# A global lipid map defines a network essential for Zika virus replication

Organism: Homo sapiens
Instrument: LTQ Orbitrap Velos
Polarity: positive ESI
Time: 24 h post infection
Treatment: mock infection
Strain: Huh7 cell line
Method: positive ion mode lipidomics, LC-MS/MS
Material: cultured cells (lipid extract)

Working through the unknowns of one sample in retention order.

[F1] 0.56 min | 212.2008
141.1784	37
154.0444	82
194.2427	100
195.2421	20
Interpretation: Ion formula probably C13H26NO+. Much of the strong signal is not assigned to this ion.

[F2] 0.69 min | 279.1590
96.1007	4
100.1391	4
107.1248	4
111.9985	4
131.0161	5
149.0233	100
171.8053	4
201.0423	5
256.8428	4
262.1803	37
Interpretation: Ion formula probably C16H23O4+.
Assigned peaks: 149.0233: C8H5O3+
Candidates for C16H22O4 [M+H]+, with the chance of each: Diisobutyl phthalate, CC(C)COC(=O)c1ccccc1C(=O)OCC(C)C (15%); none of these (85%)

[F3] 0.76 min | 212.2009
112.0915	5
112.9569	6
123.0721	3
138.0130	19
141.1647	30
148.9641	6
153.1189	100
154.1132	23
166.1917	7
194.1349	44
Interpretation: Ion formula probably C13H26NO+. A better scan would help confirm this. Much of the strong signal is not assigned to this ion.
